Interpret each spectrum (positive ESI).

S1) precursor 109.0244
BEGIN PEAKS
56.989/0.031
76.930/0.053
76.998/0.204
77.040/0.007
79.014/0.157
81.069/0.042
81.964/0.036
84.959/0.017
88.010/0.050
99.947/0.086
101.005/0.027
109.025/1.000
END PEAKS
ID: Precursor loses CH2O to 79.014, CH4O to 76.998. No confident formula. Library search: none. It comes off at 13.6 min.

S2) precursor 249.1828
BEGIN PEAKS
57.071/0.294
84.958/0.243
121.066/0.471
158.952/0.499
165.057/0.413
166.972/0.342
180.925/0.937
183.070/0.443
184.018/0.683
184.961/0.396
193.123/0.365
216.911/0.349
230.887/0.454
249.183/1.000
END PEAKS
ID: Tentative composition C14H26NaO2+. This ion alone may not settle the call. Some main peaks are unassigned, so the spectrum may be mixed. It comes off at 14.0 min.

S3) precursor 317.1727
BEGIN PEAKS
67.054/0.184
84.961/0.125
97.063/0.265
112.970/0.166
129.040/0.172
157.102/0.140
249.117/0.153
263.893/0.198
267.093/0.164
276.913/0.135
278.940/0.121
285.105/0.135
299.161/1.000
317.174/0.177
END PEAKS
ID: Tentative composition C17H26NaO4+. This ion alone may not settle the call. It comes off at 13.9 min.

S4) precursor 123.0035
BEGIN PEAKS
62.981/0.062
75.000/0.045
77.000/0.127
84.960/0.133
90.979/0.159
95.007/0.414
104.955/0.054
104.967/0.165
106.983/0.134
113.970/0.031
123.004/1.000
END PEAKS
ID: Reads as inorganic or metal-containing ion. This scan alone may not settle the call. Estimated probability 0.55. It comes off at 13.6 min.

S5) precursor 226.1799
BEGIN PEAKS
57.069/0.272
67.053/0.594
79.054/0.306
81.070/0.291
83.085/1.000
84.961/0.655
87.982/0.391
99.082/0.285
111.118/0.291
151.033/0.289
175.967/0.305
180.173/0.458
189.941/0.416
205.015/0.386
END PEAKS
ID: Tentative composition C13H24NO2+. It comes off at 13.2 min.

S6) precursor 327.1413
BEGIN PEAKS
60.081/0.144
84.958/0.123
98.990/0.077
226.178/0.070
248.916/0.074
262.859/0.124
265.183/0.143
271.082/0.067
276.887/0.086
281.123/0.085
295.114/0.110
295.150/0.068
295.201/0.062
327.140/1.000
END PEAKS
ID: Tentative composition C14H24NaO7+. This ion alone may not settle the call. It comes off at 13.5 min.

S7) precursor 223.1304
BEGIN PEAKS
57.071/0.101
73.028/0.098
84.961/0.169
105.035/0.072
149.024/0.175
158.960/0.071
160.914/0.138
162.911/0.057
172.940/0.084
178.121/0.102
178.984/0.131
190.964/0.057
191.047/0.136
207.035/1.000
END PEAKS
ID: No confident formula. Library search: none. It comes off at 13.8 min.

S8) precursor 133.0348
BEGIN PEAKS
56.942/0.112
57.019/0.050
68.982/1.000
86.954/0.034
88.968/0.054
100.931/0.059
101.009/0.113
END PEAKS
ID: Likely magnesium adduct ion: MgC3H9O4+. Estimated probability 0.74. It comes off at 13.5 min.

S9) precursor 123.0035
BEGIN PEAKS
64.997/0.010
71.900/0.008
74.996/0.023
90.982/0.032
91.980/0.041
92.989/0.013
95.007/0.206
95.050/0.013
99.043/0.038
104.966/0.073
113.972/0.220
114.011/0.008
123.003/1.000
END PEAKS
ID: Precursor loses CO to 95.007. No confident formula. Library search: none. It comes off at 13.1 min.

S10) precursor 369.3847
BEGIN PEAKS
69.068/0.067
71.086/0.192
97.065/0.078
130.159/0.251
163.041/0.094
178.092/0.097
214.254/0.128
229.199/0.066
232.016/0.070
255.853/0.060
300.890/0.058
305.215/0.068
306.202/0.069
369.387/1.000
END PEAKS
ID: Tentative composition C23H49N2O+. It comes off at 13.3 min.

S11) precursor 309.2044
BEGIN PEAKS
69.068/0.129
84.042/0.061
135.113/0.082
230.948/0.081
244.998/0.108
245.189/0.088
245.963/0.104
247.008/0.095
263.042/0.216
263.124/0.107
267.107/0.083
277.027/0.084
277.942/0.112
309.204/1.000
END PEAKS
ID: Precursor loses CH2O2 + H2O to 245.189. No confident formula. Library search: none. It comes off at 13.6 min.

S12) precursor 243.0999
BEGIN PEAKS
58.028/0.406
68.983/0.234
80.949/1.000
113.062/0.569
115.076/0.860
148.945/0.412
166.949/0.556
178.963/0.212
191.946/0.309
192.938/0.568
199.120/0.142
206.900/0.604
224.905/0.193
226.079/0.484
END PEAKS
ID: Composition C13H16NaO3+; not identified further. This ion alone may not settle the call. Some main peaks are unassigned, so the spectrum may be mixed. It comes off at 13.9 min.

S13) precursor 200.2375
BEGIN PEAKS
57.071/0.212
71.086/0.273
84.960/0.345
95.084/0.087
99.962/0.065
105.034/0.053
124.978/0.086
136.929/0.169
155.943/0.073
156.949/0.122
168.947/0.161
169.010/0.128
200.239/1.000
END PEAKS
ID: Tentative composition C13H30N+. It comes off at 14.0 min.

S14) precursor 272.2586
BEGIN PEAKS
70.065/0.053 C4H8N+
86.060/0.280 C4H8NO+
100.074/0.190
107.049/0.154
118.084/0.090
126.047/0.048
138.922/0.046
149.134/0.045 C11H17+
156.958/0.071
164.873/0.086
221.933/0.101
224.931/0.098
254.248/1.000 C16H32NO+ (loss of H2O)
272.260/0.390 C16H34NO2+ (precursor)
END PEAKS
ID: C16H34NO2+; most likely C16H33NO2 as [M+H]+. No structure assigned. This scan alone may not settle the call. Estimated probability 0.88. It comes off at 13.8 min.

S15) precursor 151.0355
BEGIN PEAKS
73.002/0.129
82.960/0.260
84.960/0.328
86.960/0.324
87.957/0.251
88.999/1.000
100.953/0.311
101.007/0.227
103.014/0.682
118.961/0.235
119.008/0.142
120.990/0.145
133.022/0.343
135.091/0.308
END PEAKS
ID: Tentative composition C3H7N2O5+. Some main peaks are unassigned, so the spectrum may be mixed. It comes off at 13.0 min.

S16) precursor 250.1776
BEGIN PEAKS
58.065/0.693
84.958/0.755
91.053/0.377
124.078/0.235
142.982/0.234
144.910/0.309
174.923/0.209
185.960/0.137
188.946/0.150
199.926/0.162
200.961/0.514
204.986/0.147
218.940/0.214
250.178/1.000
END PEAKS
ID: Composition C13H25NNaO2+; not identified further. This ion alone may not settle the call. Some main peaks are unassigned, so the spectrum may be mixed. It comes off at 13.3 min.

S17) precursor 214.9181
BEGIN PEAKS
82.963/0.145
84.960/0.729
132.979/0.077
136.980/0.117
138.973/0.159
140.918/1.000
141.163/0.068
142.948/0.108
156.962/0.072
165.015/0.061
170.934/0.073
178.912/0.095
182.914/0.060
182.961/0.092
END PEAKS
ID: Reads as inorganic or metal-containing ion. Estimated probability 0.80. It comes off at 13.6 min.

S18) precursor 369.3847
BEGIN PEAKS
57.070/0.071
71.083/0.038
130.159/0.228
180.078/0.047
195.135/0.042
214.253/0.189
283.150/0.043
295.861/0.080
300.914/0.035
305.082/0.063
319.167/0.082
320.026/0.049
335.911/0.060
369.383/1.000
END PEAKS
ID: Tentative composition C23H49N2O+. It comes off at 13.9 min.

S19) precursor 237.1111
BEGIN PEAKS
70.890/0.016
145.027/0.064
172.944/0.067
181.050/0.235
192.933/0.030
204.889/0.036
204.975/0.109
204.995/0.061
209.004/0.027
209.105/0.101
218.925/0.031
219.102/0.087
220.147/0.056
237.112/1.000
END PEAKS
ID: Tentative composition C13H17O4+. This scan alone may not settle the call. It comes off at 13.3 min.

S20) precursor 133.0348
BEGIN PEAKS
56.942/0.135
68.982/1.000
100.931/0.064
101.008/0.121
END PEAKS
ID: Likely magnesium adduct ion: MgC3H9O4+. Estimated probability 0.74. It comes off at 13.0 min.

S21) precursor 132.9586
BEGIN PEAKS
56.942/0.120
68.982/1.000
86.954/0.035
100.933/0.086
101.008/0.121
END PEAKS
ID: Reads as inorganic or metal-containing ion. Estimated probability 0.80. It comes off at 13.1 min.

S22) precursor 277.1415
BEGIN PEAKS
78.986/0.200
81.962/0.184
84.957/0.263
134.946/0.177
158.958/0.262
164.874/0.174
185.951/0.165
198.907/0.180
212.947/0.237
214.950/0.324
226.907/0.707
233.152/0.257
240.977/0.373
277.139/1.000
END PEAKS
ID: Precursor loses CO2 to 233.152. No confident formula. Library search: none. It comes off at 13.5 min.

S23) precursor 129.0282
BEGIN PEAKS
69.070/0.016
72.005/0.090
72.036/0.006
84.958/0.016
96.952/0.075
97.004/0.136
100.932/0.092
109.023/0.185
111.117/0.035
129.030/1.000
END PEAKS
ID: No confident formula. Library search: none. It comes off at 13.2 min.

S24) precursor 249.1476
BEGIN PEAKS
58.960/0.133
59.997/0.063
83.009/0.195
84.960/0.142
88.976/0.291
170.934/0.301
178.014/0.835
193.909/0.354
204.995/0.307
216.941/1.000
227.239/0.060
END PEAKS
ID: Tentative composition C13H22NaO3+. This scan alone may not settle the call. Some main peaks are unassigned, so the spectrum may be mixed. It comes off at 14.0 min.

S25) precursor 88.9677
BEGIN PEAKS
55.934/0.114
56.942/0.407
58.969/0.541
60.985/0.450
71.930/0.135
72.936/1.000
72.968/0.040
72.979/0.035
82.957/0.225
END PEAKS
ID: Reads as inorganic or metal-containing ion. Estimated probability 0.80. It comes off at 13.5 min.

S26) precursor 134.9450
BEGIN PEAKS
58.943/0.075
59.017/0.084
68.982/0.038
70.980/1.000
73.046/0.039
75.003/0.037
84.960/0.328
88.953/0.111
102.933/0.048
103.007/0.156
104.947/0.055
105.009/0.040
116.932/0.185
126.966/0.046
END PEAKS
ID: Reads as inorganic or metal-containing ion. Estimated probability 0.80. It comes off at 13.2 min.

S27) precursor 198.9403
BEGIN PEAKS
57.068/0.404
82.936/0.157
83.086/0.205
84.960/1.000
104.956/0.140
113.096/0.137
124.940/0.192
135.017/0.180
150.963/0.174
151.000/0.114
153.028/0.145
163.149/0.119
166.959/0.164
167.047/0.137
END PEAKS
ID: Precursor loses C2H2O3 to 124.940. No confident formula. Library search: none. It comes off at 14.0 min.

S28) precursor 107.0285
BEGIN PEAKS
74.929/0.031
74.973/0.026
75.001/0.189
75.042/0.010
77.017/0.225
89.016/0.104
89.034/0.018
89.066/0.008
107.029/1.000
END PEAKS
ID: Precursor loses CH2O to 77.017, CH4O to 75.001. No confident formula. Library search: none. It comes off at 13.3 min.

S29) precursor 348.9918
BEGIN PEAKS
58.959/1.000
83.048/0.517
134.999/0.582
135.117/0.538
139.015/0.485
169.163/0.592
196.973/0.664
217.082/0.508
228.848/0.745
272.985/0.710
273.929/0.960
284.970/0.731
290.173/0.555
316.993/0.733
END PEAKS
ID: No confident formula. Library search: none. It comes off at 13.6 min.

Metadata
Mass spectrometer: 6545 Q-TOF LC/MS
Sample: run type: blank
Project: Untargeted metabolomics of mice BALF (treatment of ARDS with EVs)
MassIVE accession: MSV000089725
